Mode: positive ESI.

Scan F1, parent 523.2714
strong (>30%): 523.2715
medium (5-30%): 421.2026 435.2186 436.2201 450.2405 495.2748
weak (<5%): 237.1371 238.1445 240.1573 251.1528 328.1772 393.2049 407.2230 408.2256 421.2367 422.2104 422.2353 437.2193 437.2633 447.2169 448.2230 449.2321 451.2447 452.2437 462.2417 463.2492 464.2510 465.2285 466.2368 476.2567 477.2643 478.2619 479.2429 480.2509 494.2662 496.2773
C32H35N4O3+; most likely C32H34N4O3 as [M+H]+. No structure assigned. Class: Tetrapyrroles and derivatives. (p = 0.87). It comes off at 8.7 min.
Peak assignments: 523.2715 precursor | 495.2748 C31H35N4O2+ (loss of CO) | 494.2662 C31H34N4O2+• | 479.2429 C30H31N4O2+ (loss of C2H4O) | 477.2643 C31H33N4O+ (loss of CH2O2) | 466.2368 C31H32NO3+ (loss of CH3N3) | 465.2285 C29H29N4O2+ (loss of C3H6O) | 463.2492 C30H31N4O+ (loss of C2H4O2) | 450.2405 C31H32NO2+ (loss of CH3N3O) | 449.2321 C29H29N4O+ (loss of C3H6O2) | 447.2169 C29H27N4O+ (loss of C3H8O2) | 437.2193 C29H29N2O2+ (loss of C3H6N2O) | 435.2186 C28H27N4O+ (loss of C4H8O2) | 422.2104 C29H28NO2+ | 421.2367 C28H29N4+ | 421.2026 C27H25N4O+ | 407.2230 C27H27N4+ | 251.1528 C17H19N2+ | 238.1445 C13H20NO3+ | 237.1371 C16H17N2+

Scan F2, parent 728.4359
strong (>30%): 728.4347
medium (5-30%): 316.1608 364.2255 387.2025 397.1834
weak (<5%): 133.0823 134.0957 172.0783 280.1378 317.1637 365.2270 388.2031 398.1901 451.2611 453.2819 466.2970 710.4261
Neutral losses: H2O to 710.4261. Small ions: 134.0957 C9H12N+. It comes off at 6.2 min.

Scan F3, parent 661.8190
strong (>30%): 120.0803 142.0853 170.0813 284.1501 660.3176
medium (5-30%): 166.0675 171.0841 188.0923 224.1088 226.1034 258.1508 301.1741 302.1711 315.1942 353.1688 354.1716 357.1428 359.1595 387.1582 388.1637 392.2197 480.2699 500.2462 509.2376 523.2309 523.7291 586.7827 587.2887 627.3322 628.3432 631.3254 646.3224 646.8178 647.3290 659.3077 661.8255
Small ions: 120.0803 C8H10N+. Often a marker: 120.0803 (phenylalanine immonium); isomers are possible. It comes off at 7.5 min.

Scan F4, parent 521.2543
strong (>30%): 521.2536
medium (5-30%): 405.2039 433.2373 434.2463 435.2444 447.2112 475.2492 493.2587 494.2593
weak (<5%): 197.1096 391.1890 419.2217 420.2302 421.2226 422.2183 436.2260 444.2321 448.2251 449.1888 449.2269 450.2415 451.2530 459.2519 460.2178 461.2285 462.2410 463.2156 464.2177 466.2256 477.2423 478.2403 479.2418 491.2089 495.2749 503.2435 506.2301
Tentative composition C32H33N4O3+. (p = 0.57). It comes off at 8.9 min.
Peak assignments: 521.2536 precursor | 506.2301 C31H30N4O3+• | 503.2435 C32H31N4O2+ (loss of H2O) | 493.2587 C31H33N4O2+ (loss of CO) | 491.2089 C30H27N4O3+ (loss of C2H6) | 479.2418 C30H31N4O2+ (loss of C2H2O) | 477.2423 C31H31N3O2+• | 475.2492 C31H31N4O+ (loss of CH2O2) | 466.2256 C30H30N2O3+• | 464.2177 C29H28N4O2+• | 463.2156 C29H27N4O2+ (loss of C3H6O) | 459.2519 C31H31N4+ (loss of CH2O3) | 450.2415 C31H32NO2+ (loss of CHN3O) | 448.2251 C31H30NO2+ (loss of CH3N3O) | 436.2260 C30H30NO2+ (loss of C2H3N3O) | 435.2444 C30H31N2O+ (loss of C2H2N2O2) | 433.2373 C29H29N4+ (loss of C3H4O3) | 421.2226 C24H29N4O3+ | 419.2217 C28H27N4+ | 405.2039 C24H27N3O3+•

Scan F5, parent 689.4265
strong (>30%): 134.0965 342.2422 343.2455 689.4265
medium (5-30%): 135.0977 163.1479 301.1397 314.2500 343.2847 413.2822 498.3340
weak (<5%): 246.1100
Small ions: 163.1479 C12H19+, 134.0965 C9H12N+. It comes off at 6.2 min.

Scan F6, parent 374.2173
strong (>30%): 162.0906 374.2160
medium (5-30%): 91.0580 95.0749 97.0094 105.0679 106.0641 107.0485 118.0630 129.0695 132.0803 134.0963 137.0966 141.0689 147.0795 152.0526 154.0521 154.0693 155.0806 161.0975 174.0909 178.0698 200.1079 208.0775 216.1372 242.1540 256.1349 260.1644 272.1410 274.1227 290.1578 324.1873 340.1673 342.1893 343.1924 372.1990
Neutral losses: CH4O to 342.1893. Small ions: 137.0966 C9H13O+, 134.0963 C9H12N+, 132.0803 C9H10N+, 129.0695 C10H9+. It comes off at 6.6 min.

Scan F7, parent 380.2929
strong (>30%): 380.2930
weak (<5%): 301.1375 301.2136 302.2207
The ion is C24H39NNaO+. Another ion of the same compound would help confirm this. It comes off at 8.7 min.

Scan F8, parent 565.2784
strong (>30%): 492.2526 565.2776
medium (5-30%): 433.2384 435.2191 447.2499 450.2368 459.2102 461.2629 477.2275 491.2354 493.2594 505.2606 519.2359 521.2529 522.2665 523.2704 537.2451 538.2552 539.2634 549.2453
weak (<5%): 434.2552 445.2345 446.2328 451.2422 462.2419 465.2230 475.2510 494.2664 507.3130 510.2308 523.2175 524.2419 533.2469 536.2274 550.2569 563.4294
Neutral losses: C2H4 to 537.2451, C2H6O to 519.2359. It comes off at 8.0 min.

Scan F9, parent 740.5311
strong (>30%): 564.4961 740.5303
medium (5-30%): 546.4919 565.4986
[M+Na]+ of C39H75NO10; a weak lead is CCCCCCCCCCCCCCCC(O)C(COC1OC(C(=O)O)C(O)C(O)C1O)NC(=O)C(O)CCCCCCCCCCCCC or something close to it. Class: Sphingolipids. Another ion of the same compound would help confirm this. (p = 0.70). It comes off at 10.1 min.
Peak assignments: 740.5303 precursor | 564.4961 C33H67NNaO4+

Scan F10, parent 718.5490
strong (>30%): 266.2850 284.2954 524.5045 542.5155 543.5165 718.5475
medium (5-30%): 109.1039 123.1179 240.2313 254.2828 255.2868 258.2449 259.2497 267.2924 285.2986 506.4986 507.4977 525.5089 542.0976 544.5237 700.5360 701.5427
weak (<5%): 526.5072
Likely CCCCCCCCCCCCCCCC(O)C(COC1OC(C(=O)O)C(O)C(O)C1O)NC(=O)C(O)CCCCCCCCCCCCC or a close isomer (C39H75NO10, [M+H]+). (p = 0.74). It comes off at 10.1 min.
Candidates for C39H75NO10 [M+H]+, with the chance of each: CCCCCCCCCCCCCCCC(O)C(COC1OC(C(=O)O)C(O)C(O)C1O)NC(=O)C(O)CCCCCCCCCCCCC: 74% | none of these: 26%
Peak assignments: 718.5475 precursor | 700.5360 C39H74NO9+ (loss of H2O) | 543.5165 C37H67O2+ | 542.5155 C33H68NO4+ | 524.5045 C33H66NO3+ | 284.2954 C18H38NO+ | 266.2850 C18H36N+ | 254.2828 C17H36N+ | 240.2313 C15H30NO+

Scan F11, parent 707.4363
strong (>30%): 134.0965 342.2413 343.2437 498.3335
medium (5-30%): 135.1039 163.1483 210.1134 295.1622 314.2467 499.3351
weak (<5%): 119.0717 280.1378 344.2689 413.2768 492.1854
Small ions: 163.1483 C12H19+, 134.0965 C9H12N+. It comes off at 6.6 min.

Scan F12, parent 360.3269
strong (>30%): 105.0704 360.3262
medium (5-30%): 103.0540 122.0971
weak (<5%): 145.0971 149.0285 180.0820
Likely C16 0 N-Acyl 2-phenylethylamine, CCCCCCCCCCCCCCCC(=O)NCCc1ccccc1 or a close isomer (C24H41NO, [M+H]+). Class: Fatty Acyls. (p = 0.78). It comes off at 9.5 min.
Candidates for C24H41NO [M+H]+, with the chance of each: C16 0 N-Acyl 2-phenylethylamine, CCCCCCCCCCCCCCCC(=O)NCCc1ccccc1: 78% | none of these: 22%
Peak assignments: 360.3262 precursor | 122.0971 C8H12N+ | 105.0704 C8H9+ | 103.0540 C8H7+

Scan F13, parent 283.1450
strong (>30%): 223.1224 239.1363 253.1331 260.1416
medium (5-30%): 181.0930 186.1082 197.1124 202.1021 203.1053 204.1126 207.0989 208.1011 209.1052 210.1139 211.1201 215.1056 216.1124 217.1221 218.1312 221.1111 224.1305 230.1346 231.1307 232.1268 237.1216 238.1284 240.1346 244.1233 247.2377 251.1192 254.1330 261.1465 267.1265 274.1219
Tentative composition C17H19N2O2+. Much of the strong signal is not assigned to this ion. It comes off at 8.1 min.

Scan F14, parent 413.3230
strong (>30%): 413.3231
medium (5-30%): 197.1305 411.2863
C22H46NaO5+; most likely C22H46O5 as [M+Na]+. No structure assigned. Class: Organooxygen compounds. Another ion of the same compound would help confirm this. (p = 0.86). It comes off at 7.9 min.

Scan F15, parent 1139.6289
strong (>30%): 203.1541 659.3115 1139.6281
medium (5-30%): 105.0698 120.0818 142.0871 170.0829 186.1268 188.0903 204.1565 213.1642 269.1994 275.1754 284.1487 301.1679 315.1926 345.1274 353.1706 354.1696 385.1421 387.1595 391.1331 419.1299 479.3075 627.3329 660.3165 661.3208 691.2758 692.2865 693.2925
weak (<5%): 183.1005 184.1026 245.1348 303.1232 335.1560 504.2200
Small ions: 142.0871 C7H12NO2+, 120.0818 C8H10N+, 105.0698 C8H9+. It comes off at 7.6 min.

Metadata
Sample origin: Cyanobacteria
Mass spectrometer: maXis
Study: Cyanobacteria Plate 32 33 34
